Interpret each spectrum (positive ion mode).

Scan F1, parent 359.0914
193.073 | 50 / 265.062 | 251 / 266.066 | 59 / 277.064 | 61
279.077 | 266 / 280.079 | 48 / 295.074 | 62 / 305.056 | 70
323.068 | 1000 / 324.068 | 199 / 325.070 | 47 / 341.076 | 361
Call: Best ion formula, uncertain: C17H15N2O7+. This scan alone may not settle the call. It comes off at 2.5 min.
Fragment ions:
  265.062 C15H9N2O3+ loss of C2H6O4
  277.064 C16H9N2O3+ loss of CH6O4
  279.077 C16H11N2O3+ loss of CH4O4
  295.074 C16H11N2O4+ loss of CH2O2 + H2O
  305.056 C17H9N2O4+ loss of 3 H2O
  323.068 C17H11N2O5+ loss of 2 H2O
  341.076 C17H13N2O6+ loss of H2O

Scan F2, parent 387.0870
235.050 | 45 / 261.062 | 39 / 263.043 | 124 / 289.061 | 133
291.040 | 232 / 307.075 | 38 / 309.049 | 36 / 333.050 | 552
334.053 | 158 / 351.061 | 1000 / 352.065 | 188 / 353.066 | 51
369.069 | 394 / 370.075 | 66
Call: Likely formula C18H14N2O8 ([M+H]+, ion C18H15N2O8+). It comes off at 2.7 min.
Fragment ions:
  289.061 C17H9N2O3+ loss of CH6O5
  351.061 C18H11N2O6+ loss of 2 H2O
  369.069 C18H13N2O7+ loss of H2O

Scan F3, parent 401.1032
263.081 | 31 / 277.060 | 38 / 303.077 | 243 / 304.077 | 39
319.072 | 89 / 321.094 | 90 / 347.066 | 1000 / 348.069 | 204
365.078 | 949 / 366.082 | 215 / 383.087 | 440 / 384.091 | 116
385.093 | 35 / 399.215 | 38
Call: Likely formula C19H16N2O8 ([M+H]+, ion C19H17N2O8+). It comes off at 2.9 min.
Fragment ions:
  303.077 C18H11N2O3+ loss of CH6O5
  319.072 C18H11N2O4+ loss of CH6O4
  347.066 C19H11N2O5+ loss of 3 H2O
  365.078 C19H13N2O6+ loss of 2 H2O
  383.087 C19H15N2O7+ loss of H2O

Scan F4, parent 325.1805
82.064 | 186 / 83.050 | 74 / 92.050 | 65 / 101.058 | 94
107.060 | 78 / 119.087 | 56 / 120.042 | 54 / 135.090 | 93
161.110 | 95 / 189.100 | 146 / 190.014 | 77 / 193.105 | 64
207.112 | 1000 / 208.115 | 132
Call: Best ion formula, uncertain: C16H25N2O5+. It comes off at 2.9 min.
Fragment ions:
  82.064 C5H8N+
  83.050 C5H7O+
  92.050 C6H6N+
  101.058 C5H9O2+
  107.060 C6H7N2+
  119.087 C9H11+
  135.090 C8H11N2+ loss of C8H14O5
  193.105 C8H17O5+ loss of C8H8N2
  207.112 C11H15N2O2+ loss of C5H10O3

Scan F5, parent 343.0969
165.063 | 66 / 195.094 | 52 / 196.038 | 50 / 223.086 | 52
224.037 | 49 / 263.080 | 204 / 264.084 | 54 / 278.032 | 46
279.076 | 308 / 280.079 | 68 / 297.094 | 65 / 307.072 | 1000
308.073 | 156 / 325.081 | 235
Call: Likely formula C17H14N2O6 ([M+H]+, ion C17H15N2O6+). It comes off at 3.0 min.
Fragment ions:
  195.094 C13H11N2+ loss of C4H4O6
  223.086 C14H11N2O+ loss of C3H4O5
  263.080 C16H11N2O2+ loss of CH4O4
  279.076 C16H11N2O3+ loss of CH2O2 + H2O
  307.072 C17H11N2O4+ loss of 2 H2O
  325.081 C17H13N2O5+ loss of H2O

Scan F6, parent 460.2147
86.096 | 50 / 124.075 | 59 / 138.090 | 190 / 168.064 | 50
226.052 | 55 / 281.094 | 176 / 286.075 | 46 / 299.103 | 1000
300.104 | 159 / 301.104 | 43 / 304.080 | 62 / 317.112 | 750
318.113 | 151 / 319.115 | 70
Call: Best ion formula, uncertain: C23H30N3O7+. It comes off at 3.5 min.
Fragment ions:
  86.096 C5H12N+
  124.075 C7H10NO+
  138.090 C8H12NO+
  168.064 C8H10NO3+
  304.080 C15H14NO6+ loss of C8H16N2O
  317.112 C16H17N2O5+ loss of C7H13NO2

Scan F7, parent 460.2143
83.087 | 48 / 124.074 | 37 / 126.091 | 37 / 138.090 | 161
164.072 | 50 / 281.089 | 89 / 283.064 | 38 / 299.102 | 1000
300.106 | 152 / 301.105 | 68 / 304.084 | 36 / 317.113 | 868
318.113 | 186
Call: Best ion formula, uncertain: C23H30N3O7+. It comes off at 3.6 min.
Fragment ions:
  138.090 C8H12NO+
  164.072 C9H10NO2+
  299.102 C16H15N2O4+ loss of C7H15NO3
  317.113 C16H17N2O5+ loss of C7H13NO2
  318.113 C20H16NO3+ loss of C3H14N2O4

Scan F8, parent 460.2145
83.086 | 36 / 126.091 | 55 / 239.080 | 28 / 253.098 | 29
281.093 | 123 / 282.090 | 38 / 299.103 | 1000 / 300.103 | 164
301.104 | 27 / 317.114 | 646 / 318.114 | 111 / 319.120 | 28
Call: Best ion formula, uncertain: C23H30N3O7+. It comes off at 3.8 min.
Fragment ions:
  126.091 C7H12NO+
  300.103 C20H14NO2+ loss of C3H16N2O5

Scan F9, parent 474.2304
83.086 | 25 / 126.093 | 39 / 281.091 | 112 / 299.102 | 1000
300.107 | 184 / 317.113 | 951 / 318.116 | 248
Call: Best ion formula, uncertain: C24H32N3O7+. It comes off at 3.8 min.
Fragment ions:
  281.091 C16H13N2O3+ loss of C8H19NO4
  299.102 C16H15N2O4+ loss of C8H17NO3
  317.113 C16H17N2O5+ loss of C8H15NO2

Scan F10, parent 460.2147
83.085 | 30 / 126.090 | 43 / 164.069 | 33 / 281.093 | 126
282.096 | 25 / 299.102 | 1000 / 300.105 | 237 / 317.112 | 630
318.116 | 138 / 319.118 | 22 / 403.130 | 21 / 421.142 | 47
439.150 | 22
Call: Best ion formula, uncertain: C23H30N3O7+. It comes off at 3.8 min.
Fragment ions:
  126.090 C7H12NO+
  299.102 C16H15N2O4+ loss of C7H15NO3
  317.112 C16H17N2O5+ loss of C7H13NO2

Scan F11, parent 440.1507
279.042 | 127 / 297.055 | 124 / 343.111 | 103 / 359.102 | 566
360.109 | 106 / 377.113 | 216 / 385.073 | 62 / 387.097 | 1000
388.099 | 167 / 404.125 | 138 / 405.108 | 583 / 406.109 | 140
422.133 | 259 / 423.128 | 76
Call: Likely formula C22H21N3O7 ([M+H]+, ion C22H22N3O7+). It comes off at 3.8 min.
Fragment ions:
  343.111 C21H15N2O3+ loss of CH7NO4
  359.102 C21H15N2O4+ loss of CH7NO3
  377.113 C21H17N2O5+ loss of CH5NO2
  387.097 C22H15N2O5+ loss of 2 H2O + NH3
  404.125 C22H18N3O5+ loss of 2 H2O
  405.108 C22H17N2O6+ loss of H2O + NH3
  422.133 C22H20N3O6+ loss of H2O

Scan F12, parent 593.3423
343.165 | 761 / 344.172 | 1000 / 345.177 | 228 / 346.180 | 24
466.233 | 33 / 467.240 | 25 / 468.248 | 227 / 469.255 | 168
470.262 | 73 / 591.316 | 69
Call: Likely formula C33H44N4O6 ([M+H]+, ion C33H45N4O6+). Likely class: Tetrapyrroles and derivatives. It comes off at 4.4 min.
Candidates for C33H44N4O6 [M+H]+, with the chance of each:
  CCC1=C(C)C(=O)NC1CC1=NC(=Cc2[nH]c(CC3NC(=O)C(CC)C3C)c(C)c2CCC(=O)O)C(CCC(=O)O)=C1C (in silico), p=12%
  CCC=C(C)C(Cc1[nH]c(C=C2N=C(CC3NC(=O)C(C)=C3CC)C(C)=C2CCC(=O)O)c(CCC(=O)O)c1C)NC=O, p=4%
  not listed, p=84%
Fragment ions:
  469.255 C28H37O6+ loss of C5H8N4

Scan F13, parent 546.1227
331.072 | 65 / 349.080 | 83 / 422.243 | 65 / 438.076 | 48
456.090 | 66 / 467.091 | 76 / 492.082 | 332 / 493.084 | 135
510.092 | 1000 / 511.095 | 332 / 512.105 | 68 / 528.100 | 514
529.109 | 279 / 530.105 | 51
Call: Likely formula C27H19N3O10 ([M+H]+, ion C27H20N3O10+). It comes off at 5.3 min.
Candidates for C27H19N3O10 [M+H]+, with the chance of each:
  O=C(O)c1cc(N=C2C=C(Nc3ccc(O)c(C(=O)O)c3)C(=Nc3ccc(O)c(C(=O)O)c3)C=C2O)ccc1O, p=16%
  not listed, p=84%
Fragment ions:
  492.082 C27H14N3O7+ loss of 3 H2O
  510.092 C27H16N3O8+ loss of 2 H2O
  528.100 C27H18N3O9+ loss of H2O

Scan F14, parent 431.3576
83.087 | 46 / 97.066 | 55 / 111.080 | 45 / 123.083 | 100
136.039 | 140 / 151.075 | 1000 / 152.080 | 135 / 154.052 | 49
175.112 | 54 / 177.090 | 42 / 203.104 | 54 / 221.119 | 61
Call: Best ion formula, uncertain: C28H47O3+. It comes off at 7.8 min.
Candidates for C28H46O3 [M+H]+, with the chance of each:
  Cc1c(O)cc2c(c1C)OC(C)(C(=O)CCC(C)CCCC(C)CCCC(C)C)CC2 (in silico), p=8%
  Cc1c(O)cc2c(c1C)OC(C)(CCCC(C)CCCC(C)CCCC(C)C)CC2=O, p=5%
  Cc1cc(O)c(C=O)c2c1OC(C)(CCCC(C)CCCC(C)CCCC(C)C)CC2, p=4%
  Cc1c(O)cc2c(c1C)OC(C)(CCCC(C)CCCC(C)CCCC(C)C=O)CC2 (in silico), p=3%
  not listed, p=80%
Fragment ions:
  83.087 C6H11+
  97.066 C6H9O+
  111.080 C7H11O+
  151.075 C9H11O2+
  175.112 C12H15O+
  177.090 C11H13O2+
  203.104 C13H15O2+
  221.119 C13H17O3+

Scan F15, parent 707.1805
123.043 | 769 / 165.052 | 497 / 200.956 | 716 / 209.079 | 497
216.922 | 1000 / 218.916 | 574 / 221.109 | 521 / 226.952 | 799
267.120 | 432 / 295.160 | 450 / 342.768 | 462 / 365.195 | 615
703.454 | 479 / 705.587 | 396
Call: The ion is C30H36NaO18+. This ion alone may not settle the call. It comes off at 10.0 min.

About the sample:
Organism: Homo sapiens
Acquired on: maXis
Preparation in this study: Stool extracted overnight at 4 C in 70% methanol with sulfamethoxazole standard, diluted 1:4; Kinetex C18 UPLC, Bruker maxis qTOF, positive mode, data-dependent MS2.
Material: feces
Clinical group: ulcerative colitis
Title: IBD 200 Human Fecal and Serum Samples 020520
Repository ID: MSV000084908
